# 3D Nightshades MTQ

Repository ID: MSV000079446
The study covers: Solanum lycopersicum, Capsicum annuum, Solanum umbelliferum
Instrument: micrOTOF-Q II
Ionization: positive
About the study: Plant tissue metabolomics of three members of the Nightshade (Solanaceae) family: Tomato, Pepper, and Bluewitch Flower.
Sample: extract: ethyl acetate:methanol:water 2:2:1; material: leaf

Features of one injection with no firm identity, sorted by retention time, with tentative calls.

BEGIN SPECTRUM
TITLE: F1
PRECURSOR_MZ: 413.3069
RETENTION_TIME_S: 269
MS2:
{107.089, 52}
{126.134, 34}
{133.100, 33} "C10H13+"
{145.100, 48} "C11H13+"
{147.119, 41} "C11H15+"
{157.106, 31}
{159.115, 39}
{173.134, 41} "C13H17+"
{175.112, 38} "C12H15O+"
{189.130, 25} "C13H17O+"
{214.172, 43}
{238.166, 28}
{253.198, 100} "C19H25+"
{254.196, 48}
{255.216, 34}
{271.209, 85} "C19H27O+"
{273.226, 43}
{396.322, 47}
END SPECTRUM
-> Tentative composition C27H41O3+.
Structure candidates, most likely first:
  0.08 Episceptrumgenin, C=C1CCC2(OC1)OC1CC3C4CC=C5CC(O)CCC5(C)C4CCC3(C)C1C2C as [M+H]+
  0.06 Nuatigenin, CC1C2C(CC3C4CC=C5CC(O)CCC5(C)C4CCC32C)OC12CCC(C)(CO)O2 as [M+H-H2O]+
  0.06 C=C1CCC2(OC1)OC1CC3C4CC=C5CCCC(O)C5(C)C4CCC3(C)C1C2C as [M+H]+
  0.04 Isonarthogenin, CC1C2C(CC3C4CC=C5CC(O)CCC5(C)C4CCC32C)OC12CCC(CO)CO2 as [M+H-H2O]+
  0.03 CC1C2C(CC3C4CC=C5CC(O)CCC5(C)C4CCC32C)OC12CC(C)(CO)CO2 as [M+H-H2O]+
  0.73 not listed

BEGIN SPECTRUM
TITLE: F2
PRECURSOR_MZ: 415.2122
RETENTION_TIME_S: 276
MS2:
{107.086, 41} "C8H11+"
{119.087, 100} "C9H11+"
{135.081, 28} "C9H11O+"
{149.121, 14}
{158.104, 15}
{159.121, 22}
{175.120, 12}
{184.119, 16}
{227.177, 16}
{253.200, 52}
{254.199, 23}
{255.210, 28} "C19H27+"
{271.207, 51} "C19H27O+"
{274.229, 16}
{331.215, 10}
{335.185, 14} "C19H27O5+ (loss of C5H4O)"
{396.322, 33}
{399.135, 14}
END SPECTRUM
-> Tentative composition C24H31O6+.

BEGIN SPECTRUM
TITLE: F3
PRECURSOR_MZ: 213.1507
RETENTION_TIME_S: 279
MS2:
{91.055, 12} "C7H7+"
{93.070, 20} "C7H9+"
{95.083, 16}
{97.065, 40} "C6H9O+"
{105.074, 12}
{107.086, 39} "C8H11+"
{109.065, 19} "C7H9O+"
{111.045, 90} "C6H7O2+"
{119.084, 10}
{125.060, 100} "C7H9O2+ (loss of C5H12O)"
{130.079, 12}
{135.106, 10}
{137.059, 13}
{138.065, 9}
{139.076, 9} "C8H11O2+ (loss of C4H10O)"
{145.098, 10}
{163.112, 10} "C11H15O+ (loss of CH6O2)"
{195.137, 10}
END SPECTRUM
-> Ion C12H21O3+, likely [M+H]+ of C12H20O3; structure open.
Structure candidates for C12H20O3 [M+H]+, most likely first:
  0.07 2-hexyl-4-methoxy-2,3-dihydropyran-6-one, CCCCCCC1CC(OC)=CC(=O)O1
  0.05 3-hexylidene-4-methoxy-5-methyloxolan-2-one, CCCCCC=C1C(=O)OC(C)C1OC
  0.88 not listed

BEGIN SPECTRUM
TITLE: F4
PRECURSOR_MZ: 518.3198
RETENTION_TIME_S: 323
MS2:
{104.109, 8} "C5H14NO+"
{146.986, 5} "C4H4O4P+"
{184.073, 52}
{313.289, 7}
{314.282, 7}
{331.263, 6}
{332.260, 4}
{405.304, 4}
{459.250, 100} "C21H41NaO7P+ (loss of C3H9N)"
{460.257, 23}
{515.850, 4}
{518.323, 4} "precursor"
END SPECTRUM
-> Likely the lipid LPC 16:0 (C24H50NO7P, [M+Na]+).

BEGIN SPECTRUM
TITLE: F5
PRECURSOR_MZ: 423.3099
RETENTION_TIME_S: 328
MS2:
{109.067, 9} "C7H9O+"
{123.086, 21}
{135.116, 10} "C10H15+"
{149.101, 8}
{173.139, 6}
{179.142, 38} "C12H19O+"
{275.202, 10} "C18H27O2+"
{293.212, 12} "C18H29O3+"
{303.274, 9}
{304.270, 13}
{321.141, 9}
{331.262, 100} "C22H35O2+ (loss of C3H8O3)"
{332.268, 23}
{333.268, 12}
{349.279, 33} "C22H37O3+ (loss of C3H6O2)"
{405.290, 6}
{421.240, 7}
{423.311, 80} "precursor"
END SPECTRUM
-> Ion C25H43O5+, likely [M+H]+ of C25H42O5; structure open.

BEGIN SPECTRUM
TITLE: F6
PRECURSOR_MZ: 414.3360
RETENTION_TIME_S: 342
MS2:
{98.981, 5}
{107.098, 6}
{121.099, 6}
{131.085, 6} "C10H11+"
{133.099, 10}
{147.114, 9}
{151.079, 9}
{188.155, 7}
{201.011, 7}
{253.198, 54} "C19H25+"
{255.209, 7}
{271.207, 15} "C19H27O+"
{272.205, 9} "C18H26NO+"
{369.202, 6}
{397.318, 9}
{398.342, 5}
{414.335, 100} "precursor"
END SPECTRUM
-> Ion C27H44NO2+, likely [M+H]+ of C27H43NO2; structure open. Class: Steroids and steroid derivatives.
Structure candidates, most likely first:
  0.17 Solasodine, CC1CCC2(NC1)OC1CC3C4CC=C5CC(O)CCC5(C)C4CCC3(C)C1C2C as [M+H]+
  0.11 CC1CCC2(OC1)OC1CC3C4CC=C5CC(N)CCC5(C)C4CCC3(C)C1C2C as [M+H]+
  0.08 Spirosta-3,5-diene, CC1CCC2(OC1)OC1CC3C4CC=C5C=CCCC5(C)C4CCC3(C)C1C2C as [M+NH4]+
  0.64 not listed

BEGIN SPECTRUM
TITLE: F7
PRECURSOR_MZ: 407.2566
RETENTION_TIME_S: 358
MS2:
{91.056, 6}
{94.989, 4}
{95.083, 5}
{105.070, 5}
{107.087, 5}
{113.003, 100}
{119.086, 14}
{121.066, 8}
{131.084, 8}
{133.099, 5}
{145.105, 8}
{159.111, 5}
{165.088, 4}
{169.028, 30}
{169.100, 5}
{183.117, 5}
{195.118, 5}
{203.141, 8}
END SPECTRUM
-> The ion is C20H40O6P+. This ion alone may not settle the call. Some main peaks are unassigned, so the spectrum may be mixed.

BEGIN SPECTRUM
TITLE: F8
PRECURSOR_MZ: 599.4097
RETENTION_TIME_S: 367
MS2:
{119.087, 19} "C9H11+"
{133.101, 15} "C10H13+"
{145.101, 23} "C11H13+"
{147.081, 26} "C10H11O+"
{165.093, 55} "C10H13O2+"
{203.143, 32} "C14H19O+"
{211.142, 16}
{221.154, 100} "C14H21O2+"
{222.153, 22}
{247.169, 26} "C16H23O2+"
{287.200, 32} "C19H27O2+"
{299.198, 18}
{313.214, 32} "C21H29O2+"
{327.229, 30}
{391.262, 18} "C27H35O2+"
{419.291, 20}
{427.285, 19} "C27H39O4+"
{599.413, 41} "precursor"
END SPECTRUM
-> Tentative composition C40H55O4+. Class: Prenol lipids.
